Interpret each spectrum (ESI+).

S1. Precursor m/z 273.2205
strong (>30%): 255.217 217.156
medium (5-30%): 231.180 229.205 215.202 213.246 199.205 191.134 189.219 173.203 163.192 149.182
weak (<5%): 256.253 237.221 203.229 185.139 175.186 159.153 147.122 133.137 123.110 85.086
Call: The ion is C19H29O+. This scan alone may not settle the call. Much of the strong signal is not assigned to this ion. Observed at 16.1 min.

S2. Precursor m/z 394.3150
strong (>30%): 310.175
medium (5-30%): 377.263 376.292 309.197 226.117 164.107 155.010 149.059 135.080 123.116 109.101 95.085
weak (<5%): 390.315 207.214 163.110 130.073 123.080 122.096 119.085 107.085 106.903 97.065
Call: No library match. No formula scored well. Fragments with one fitting formula: 164.107 C10H14NO+, 135.080 C9H11O+, 123.116 C9H15+, 109.101 C8H13+, 95.085 C7H11+. Observed at 16.8 min.

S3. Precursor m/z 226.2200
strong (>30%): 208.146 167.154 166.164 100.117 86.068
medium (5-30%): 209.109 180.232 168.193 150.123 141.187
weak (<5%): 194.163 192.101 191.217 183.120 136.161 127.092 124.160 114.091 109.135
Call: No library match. No formula scored well. Observed at 17.5 min.

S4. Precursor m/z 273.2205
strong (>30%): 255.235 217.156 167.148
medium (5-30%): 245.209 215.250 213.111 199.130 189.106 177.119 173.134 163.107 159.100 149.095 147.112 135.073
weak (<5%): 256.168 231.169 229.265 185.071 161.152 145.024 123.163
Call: The ion is C19H29O+. This scan alone may not settle the call. Much of the strong signal is not assigned to this ion. Observed at 17.6 min.

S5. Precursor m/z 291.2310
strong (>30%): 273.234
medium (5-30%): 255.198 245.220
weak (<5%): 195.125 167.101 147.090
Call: The ion is C19H31O2+. This scan alone may not settle the call. Much of the strong signal is not assigned to this ion. Observed at 17.8 min.

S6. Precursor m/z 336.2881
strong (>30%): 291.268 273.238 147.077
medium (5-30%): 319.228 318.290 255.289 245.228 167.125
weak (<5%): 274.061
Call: Best ion formula, uncertain: C21H38NO2+. Much of the strong signal is not assigned to this ion. Observed at 18.1 min.

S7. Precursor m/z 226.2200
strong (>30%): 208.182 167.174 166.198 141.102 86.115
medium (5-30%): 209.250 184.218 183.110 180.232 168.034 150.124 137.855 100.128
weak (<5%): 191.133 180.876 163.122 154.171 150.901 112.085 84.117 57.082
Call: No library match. No formula scored well. Neutral losses: C2H4O2 to 166.198. Observed at 18.7 min.

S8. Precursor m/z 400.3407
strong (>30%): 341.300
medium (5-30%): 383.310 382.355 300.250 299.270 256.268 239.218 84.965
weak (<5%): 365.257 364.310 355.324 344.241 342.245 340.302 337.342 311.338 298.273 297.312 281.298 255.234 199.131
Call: Best ion formula, uncertain: C23H46NO4+. Much of the strong signal is not assigned to this ion. Observed at 19.1 min.

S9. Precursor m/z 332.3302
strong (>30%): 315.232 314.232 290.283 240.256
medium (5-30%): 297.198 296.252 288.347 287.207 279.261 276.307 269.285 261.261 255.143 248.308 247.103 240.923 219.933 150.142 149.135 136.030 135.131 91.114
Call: Best ion formula, uncertain: C23H42N+. Observed at 20.0 min.

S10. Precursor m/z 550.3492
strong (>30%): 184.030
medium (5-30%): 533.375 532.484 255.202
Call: A weak lead: PC 19:1, C27H52NO8P, [M+H]+. This scan alone may not settle the call. Observed at 20.2 min.

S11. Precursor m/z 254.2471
strong (>30%): 237.220 [C16H29O+ (NH3 lost)] 219.240
medium (5-30%): 236.245
weak (<5%): 238.063 195.201 184.181 170.141 139.176 135.134 123.167 114.144
Call: Best ion formula, uncertain: C16H32NO+. Observed at 20.2 min.

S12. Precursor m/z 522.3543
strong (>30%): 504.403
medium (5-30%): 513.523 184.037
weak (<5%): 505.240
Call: The ion is C26H53NO7P+. This scan alone may not settle the call. Much of the strong signal is not assigned to this ion. Observed at 20.3 min.

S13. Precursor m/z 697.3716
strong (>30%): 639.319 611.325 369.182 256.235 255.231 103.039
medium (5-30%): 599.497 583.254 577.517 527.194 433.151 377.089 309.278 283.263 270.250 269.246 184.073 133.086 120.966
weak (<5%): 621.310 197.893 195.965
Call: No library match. No formula scored well. Fragments with one fitting formula: 133.086 C6H13O3+, 103.039 C4H7O3+. Observed at 20.6 min.

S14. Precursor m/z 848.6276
strong (>30%): 133.085 [C6H13O3+]
medium (5-30%): 177.111 [C8H17O4+] 131.070 [C6H11O3+] 117.091 [C6H13O2+] 97.101 [C7H13+]
weak (<5%): 761.438 221.138 213.184 184.072 175.096 111.117 [C8H15+]
Call: [M+NH4]+ of C42H86O15; a weak lead is CCCCCCCCCCCCCCOCCOCCOCCOCCOCCOCCOCCOCCOCCOCCOCCOCCOCCOCCO or something close to it. Likely class: Organooxygen compounds. Observed at 21.1 min.
Possible structures for C42H86O15 [M+NH4]+ (probability): 0.40 CCCCCCCCCCCCCCOCCOCCOCCOCCOCCOCCOCCOCCOCCOCCOCCOCCOCCOCCO | 0.60 other

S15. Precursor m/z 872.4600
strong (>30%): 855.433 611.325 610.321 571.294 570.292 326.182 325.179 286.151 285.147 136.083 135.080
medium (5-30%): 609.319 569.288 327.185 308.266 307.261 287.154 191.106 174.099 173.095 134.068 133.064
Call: Best ion formula, uncertain: C54H64NO9+. What was isolated is the M+2 isotope of that ion. Observed at 21.3 min.

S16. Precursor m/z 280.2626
strong (>30%): 280.263 [C18H34NO+ precursor] 263.236 [C18H31O+ (NH3 lost)] 245.226 [C18H29+ (H2O + NH3 lost)]
medium (5-30%): 184.169 [C11H22NO+ (C7H12 lost)] 179.179 [C13H23+] 165.163 [C12H21+] 163.148 [C12H19+] 161.132 156.138 [C9H18NO+] 151.148 [C11H19+] 149.132 [C11H17+] 147.116 [C11H15+] 142.122 [C8H16NO+] 137.132 [C10H17+] 135.117 [C10H15+] 128.107 [C7H14NO+] 123.117 [C9H15+] 121.101 [C9H13+] 114.091 [C6H12NO+] 109.101 [C8H13+] 97.101 [C7H13+] 95.085 [C7H11+]
Call: Ion C18H34NO+, likely [M+H]+ of C18H33NO; structure open. Likely class: Fatty Acyls. Observed at 21.7 min.

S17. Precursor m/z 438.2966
strong (>30%): 421.294 420.287 [C21H43NO5P+ (H2O lost)]
medium (5-30%): 284.305
weak (<5%): 421.960 395.301 266.253
Call: Likely the lipid LPE O-16:1 (C21H44NO6P, [M+H]+). This scan alone may not settle the call. Observed at 21.7 min.

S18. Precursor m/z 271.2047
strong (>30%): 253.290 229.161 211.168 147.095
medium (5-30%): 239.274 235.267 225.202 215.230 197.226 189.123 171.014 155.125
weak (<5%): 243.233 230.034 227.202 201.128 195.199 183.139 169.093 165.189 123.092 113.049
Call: The ion is C19H27O+. This scan alone may not settle the call. Much of the strong signal is not assigned to this ion. Observed at 21.9 min.

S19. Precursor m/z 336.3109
strong (>30%): 336.311 [C19H38N5+ precursor] 224.186 [C11H22N5+] 112.062
Call: [M+H]+ of C19H37N5; best candidate, uncertain: CC(C)(C)CC(C)(C)Nc1ncnc(NC(C)(C)CC(C)(C)C)n1. Likely class: Triazines. Observed at 23.2 min.
Possible structures for C19H37N5 [M+H]+ (probability): 0.66 CC(C)(C)CC(C)(C)Nc1ncnc(NC(C)(C)CC(C)(C)C)n1 | 0.06 2-N,4-N-bis(2-ethylhexyl)-1,3,5-triazine-2,4-diamine, CCCCC(CC)CNc1ncnc(NCC(CC)CCCC)n1 | 0.05 CCC(C)(C)C(C)(C)Nc1ncnc(NC(C)(C)C(C)(C)CC)n1 | 0.23 other

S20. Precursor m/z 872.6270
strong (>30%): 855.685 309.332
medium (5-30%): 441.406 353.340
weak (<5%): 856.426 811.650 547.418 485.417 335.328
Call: The ion is C44H90NO15+. This scan alone may not settle the call. Much of the strong signal is not assigned to this ion. Observed at 23.2 min.

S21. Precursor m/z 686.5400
strong (>30%): 133.085 [C6H13O3+]
medium (5-30%): 361.024 360.028 359.027 343.014 341.016 311.294 [C20H39O2+] 255.231 [C16H31O2+] 177.112 [C8H17O4+] 171.138 [C10H19O2+] 149.044 [C5H9O5+] 117.091 [C6H13O2+] 111.117 [C8H15+] 97.101 [C7H13+]
weak (<5%): 357.066 355.069 285.008 225.042 221.083 184.073 138.127 131.070 [C6H11O3+]
Call: Best ion formula, uncertain: C35H76NO11+. Observed at 24.3 min.
Possible structures for C35H72O11 [M+NH4]+ (probability): 0.23 CCCCCCCCCCCCCCCOCCOCCOCCOCCOCCOCCOCCOCCOCCOCCO | 0.77 other

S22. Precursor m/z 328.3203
strong (>30%): 328.322 [C20H42NO2+ precursor] 310.309 [C20H40NO+ (H2O lost)] 267.267 [C18H35O+ (C2H7NO lost)]
medium (5-30%): 300.323 298.309 [C19H40NO+ (CH2O lost)] 286.310 [C18H40NO+ (C2H2O lost)] 282.314 [C19H40N+ (CH2O2 lost)] 268.299 [C18H38N+ (C2H4O2 lost)] 254.248 [C16H32NO+ (C4H10O lost)] 226.216 [C14H28NO+] 198.185 [C12H24NO+] 184.168 111.117 [C8H15+] 97.101 [C7H13+]
weak (<5%): 254.284 240.231 212.201 [C13H26NO+] 170.153 156.137 142.122 109.101 95.085 [C7H11+]
Call: [M+H]+ of C20H41NO2; a weak lead is NAE 18:0, CCCCCCCCCCCCCCCCCC(=O)NCCO or something close to it. Observed at 26.2 min.
Possible structures for C20H41NO2 [M+H]+ (probability): 0.17 NAE 18:0, CCCCCCCCCCCCCCCCCC(=O)NCCO | 0.07 N-(hydroxymethyl)-N-methyloctadecanamide, CCCCCCCCCCCCCCCCCC(=O)N(C)CO | 0.76 other

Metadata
Sample origin: Homo sapiens
Acquired on: LTQ Orbitrap Velos
Preparation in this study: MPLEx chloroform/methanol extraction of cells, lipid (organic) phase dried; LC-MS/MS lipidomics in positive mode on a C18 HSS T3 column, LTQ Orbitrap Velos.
Sample: material: primary lung fibroblasts; method: lipidomics LC-MS/MS, HSST3 column, positive mode; time: 0 h; treatment: mock infection (control)
Dataset: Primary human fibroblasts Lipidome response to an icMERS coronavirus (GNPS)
